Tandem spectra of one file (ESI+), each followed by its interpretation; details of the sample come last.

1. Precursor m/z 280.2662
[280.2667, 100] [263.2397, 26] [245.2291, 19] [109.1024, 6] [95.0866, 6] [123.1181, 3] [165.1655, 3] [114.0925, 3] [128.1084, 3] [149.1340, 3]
Mass differences fit NH3 to 263.2397, H2O + NH3 to 245.2291. Fragment formulas: 263.2397 C18H31O+, 245.2291 C18H29+, 165.1655 C12H21+, 123.1181 C9H15+, 109.1024 C8H13+, 95.0866 C7H11+. Likely the lipid FA 18:2 amide (C18H33NO, [M+H]+). Confidence 0.73. Retention time: 30.9 min.

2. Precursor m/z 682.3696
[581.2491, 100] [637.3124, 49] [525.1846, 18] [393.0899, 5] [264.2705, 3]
Mass differences fit C2H7N to 637.3124. Formula candidates: C31H56NO15+, score 0.26. Retention time: 30.9 min.

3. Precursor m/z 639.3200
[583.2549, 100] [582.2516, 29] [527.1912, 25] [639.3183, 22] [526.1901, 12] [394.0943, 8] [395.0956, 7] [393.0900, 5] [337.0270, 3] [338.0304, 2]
Mass differences fit C4H8 to 583.2549. Formula candidates: C34H48NaO10+, score 0.10. Retention time: 31.0 min.

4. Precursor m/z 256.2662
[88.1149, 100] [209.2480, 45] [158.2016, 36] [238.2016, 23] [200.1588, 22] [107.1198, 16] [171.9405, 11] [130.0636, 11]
Tentative composition C16H34NO+. This scan alone may not settle the call. Retention time: 31.4 min.

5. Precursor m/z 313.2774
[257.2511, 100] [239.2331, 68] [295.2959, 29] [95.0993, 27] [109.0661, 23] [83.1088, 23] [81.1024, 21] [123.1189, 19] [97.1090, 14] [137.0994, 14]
Ion formula C19H37O3+; adduct and structure open. This scan alone may not settle the call. Much of the strong signal is not assigned to this ion. Retention time: 31.6 min.

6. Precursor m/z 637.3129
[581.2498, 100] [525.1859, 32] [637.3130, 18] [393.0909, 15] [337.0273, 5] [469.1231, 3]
Mass differences fit C4H8 to 581.2498. Formula candidates: C29H49O15+, score 0.34. Retention time: 31.7 min.

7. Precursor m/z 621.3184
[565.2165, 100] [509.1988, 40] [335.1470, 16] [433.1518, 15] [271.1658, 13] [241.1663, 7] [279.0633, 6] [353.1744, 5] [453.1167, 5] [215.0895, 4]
Ion formula C33H51O7P2+; adduct and structure open. This scan alone may not settle the call. Much of the strong signal is not assigned to this ion. Retention time: 31.7 min.

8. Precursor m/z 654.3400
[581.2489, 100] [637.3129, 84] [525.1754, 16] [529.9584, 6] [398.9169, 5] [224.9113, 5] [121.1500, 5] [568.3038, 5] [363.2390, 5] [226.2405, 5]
Mass differences fit NH3 to 637.3129. Retention time: 31.7 min.

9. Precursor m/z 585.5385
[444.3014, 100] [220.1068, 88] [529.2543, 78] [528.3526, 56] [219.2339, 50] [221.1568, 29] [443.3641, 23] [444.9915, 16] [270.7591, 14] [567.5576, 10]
Ion formula C36H70N2NaO2+; adduct and structure open. This ion alone may not settle the call. Much of the strong signal is not assigned to this ion. Retention time: 31.8 min.

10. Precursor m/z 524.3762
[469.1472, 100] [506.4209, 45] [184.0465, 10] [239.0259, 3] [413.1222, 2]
Tentative composition C26H55NO7P+. This scan alone may not settle the call. Much of the strong signal is not assigned to this ion. Retention time: 31.8 min.

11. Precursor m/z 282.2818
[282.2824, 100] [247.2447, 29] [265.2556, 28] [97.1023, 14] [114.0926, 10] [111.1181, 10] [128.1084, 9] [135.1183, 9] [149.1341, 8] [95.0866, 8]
Mass differences fit NH3 to 265.2556, H2O + NH3 to 247.2447. Peaks explained: 265.2556 C18H33O+, 247.2447 C18H31+, 114.0926 C6H12NO+, 97.1023 C7H13+. Tentatively the lipid FA 18:1 amide (C18H35NO, [M+H]+). Confidence 0.53. Retention time: 31.8 min.

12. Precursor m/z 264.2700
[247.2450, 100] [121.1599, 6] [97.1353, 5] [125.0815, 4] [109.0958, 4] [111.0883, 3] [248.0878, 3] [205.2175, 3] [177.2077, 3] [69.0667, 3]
Mass differences fit NH3 to 247.2450. Tentative composition C18H34N+. Confidence 0.88. Retention time: 32.0 min.

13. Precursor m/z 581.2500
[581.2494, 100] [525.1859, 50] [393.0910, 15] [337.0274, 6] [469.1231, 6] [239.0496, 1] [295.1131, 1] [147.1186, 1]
Mass differences fit C4H8 to 525.1859. Formula candidates: C25H41O15+, score 0.39. Retention time: 32.3 min.

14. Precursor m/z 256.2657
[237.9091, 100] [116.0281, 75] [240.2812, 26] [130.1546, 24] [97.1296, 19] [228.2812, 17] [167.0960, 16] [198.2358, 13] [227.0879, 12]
Tentative composition C16H34NO+. This scan alone may not settle the call. Retention time: 32.5 min.

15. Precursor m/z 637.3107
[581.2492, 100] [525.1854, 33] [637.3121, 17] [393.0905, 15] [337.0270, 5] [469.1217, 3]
Mass differences fit C4H8 to 581.2492. Formula candidates: C29H49O15+, score 0.42. Retention time: 32.7 min.

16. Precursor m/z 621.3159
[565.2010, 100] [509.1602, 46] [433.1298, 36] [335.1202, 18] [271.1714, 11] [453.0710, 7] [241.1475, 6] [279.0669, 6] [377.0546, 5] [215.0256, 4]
Ion formula C33H51O7P2+; adduct and structure open. This scan alone may not settle the call. Retention time: 32.7 min.

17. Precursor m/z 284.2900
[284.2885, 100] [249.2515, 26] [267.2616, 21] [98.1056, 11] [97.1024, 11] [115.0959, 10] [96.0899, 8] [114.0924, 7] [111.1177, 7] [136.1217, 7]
Mass differences fit H2O + NH3 to 249.2515. Retention time: 32.8 min.

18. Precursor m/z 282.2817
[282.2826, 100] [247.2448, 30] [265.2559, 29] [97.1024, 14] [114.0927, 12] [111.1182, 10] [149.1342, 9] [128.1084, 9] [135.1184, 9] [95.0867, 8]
Mass differences fit NH3 to 265.2559, H2O + NH3 to 247.2448. Peaks explained: 265.2559 C18H33O+, 247.2448 C18H31+, 149.1342 C11H17+, 114.0927 C6H12NO+, 111.1182 C8H15+, 97.1024 C7H13+. Tentatively the lipid FA 18:1 amide (C18H35NO, [M+H]+). Confidence 0.53. Retention time: 32.9 min.

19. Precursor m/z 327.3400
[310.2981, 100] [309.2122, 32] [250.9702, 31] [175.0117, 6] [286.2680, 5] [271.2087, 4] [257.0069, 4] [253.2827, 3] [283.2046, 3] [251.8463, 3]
Tentative composition C20H43N2O+. This scan alone may not settle the call. Retention time: 33.4 min.

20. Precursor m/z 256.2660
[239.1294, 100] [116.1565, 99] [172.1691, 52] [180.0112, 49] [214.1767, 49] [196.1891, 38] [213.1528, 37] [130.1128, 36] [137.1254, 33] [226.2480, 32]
Tentative composition C16H34NO+. This scan alone may not settle the call. Retention time: 33.5 min.

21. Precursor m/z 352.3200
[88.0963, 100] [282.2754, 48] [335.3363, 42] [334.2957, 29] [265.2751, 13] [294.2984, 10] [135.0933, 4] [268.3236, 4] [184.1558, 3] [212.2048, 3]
Tentative composition C22H42NO2+. This scan alone may not settle the call. Much of the strong signal is not assigned to this ion. Retention time: 33.5 min.

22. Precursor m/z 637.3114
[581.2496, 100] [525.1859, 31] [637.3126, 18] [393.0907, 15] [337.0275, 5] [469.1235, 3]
Mass differences fit C4H8 to 581.2496. Formula candidates: C29H49O15+, score 0.38. Retention time: 33.7 min.

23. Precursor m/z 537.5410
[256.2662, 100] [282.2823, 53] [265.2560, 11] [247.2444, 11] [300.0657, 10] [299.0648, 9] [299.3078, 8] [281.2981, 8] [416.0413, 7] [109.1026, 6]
Formula candidates: C34H69N2O2+, score 0.09. Retention time: 33.8 min.

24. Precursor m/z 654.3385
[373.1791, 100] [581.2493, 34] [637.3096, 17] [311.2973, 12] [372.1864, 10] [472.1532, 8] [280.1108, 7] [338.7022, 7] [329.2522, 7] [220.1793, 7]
Mass differences fit NH3 to 637.3096. Formula candidates: C42H44N3O4+, score 0.11. Retention time: 33.9 min.

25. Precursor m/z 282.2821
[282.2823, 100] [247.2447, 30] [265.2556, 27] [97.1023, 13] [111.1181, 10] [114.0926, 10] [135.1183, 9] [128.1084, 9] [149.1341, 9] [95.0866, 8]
Mass differences fit NH3 to 265.2556, H2O + NH3 to 247.2447. Peaks explained: 265.2556 C18H33O+, 247.2447 C18H31+, 111.1181 C8H15+, 97.1023 C7H13+. Tentatively the lipid FA 18:1 amide (C18H35NO, [M+H]+). Confidence 0.53. Retention time: 34.0 min.

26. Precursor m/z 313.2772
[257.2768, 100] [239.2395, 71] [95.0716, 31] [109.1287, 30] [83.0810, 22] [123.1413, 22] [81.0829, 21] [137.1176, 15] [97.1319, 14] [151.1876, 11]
Tentative composition C19H37O3+. This scan alone may not settle the call. Much of the strong signal is not assigned to this ion. Retention time: 34.0 min.

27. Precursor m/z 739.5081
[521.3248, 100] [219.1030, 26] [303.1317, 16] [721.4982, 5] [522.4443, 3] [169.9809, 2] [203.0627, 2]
Formula candidates: C40H72N2O8P+, score 0.24. Retention time: 34.2 min.

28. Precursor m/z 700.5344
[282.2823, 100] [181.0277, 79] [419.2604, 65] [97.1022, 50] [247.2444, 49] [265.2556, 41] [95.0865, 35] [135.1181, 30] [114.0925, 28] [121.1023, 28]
Small ions: 97.1022 C7H13+. Formula candidates: C39H75NO7P+, score 0.21. Retention time: 34.3 min.

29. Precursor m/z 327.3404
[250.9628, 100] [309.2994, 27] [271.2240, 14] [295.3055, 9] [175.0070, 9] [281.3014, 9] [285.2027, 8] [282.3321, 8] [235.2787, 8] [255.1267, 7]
Ion formula C20H43N2O+; adduct and structure open. This scan alone may not settle the call. Much of the strong signal is not assigned to this ion. Retention time: 34.5 min.

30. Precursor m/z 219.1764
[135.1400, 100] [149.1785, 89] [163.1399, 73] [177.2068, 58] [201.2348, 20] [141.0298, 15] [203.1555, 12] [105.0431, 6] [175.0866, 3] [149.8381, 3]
Tentative composition C15H23O+. This scan alone may not settle the call. Much of the strong signal is not assigned to this ion. Retention time: 34.5 min.

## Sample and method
Sample origin: Mus musculus
Acquired on: LTQ Orbitrap Velos
Preparation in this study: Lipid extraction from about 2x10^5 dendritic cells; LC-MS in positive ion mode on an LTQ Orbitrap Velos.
This injection: method: lipidomics, positive mode, LTQ Orbitrap Velos; material: dendritic cells; treatment: West Nile virus wild type (WNV-NY); time: 12 h
Data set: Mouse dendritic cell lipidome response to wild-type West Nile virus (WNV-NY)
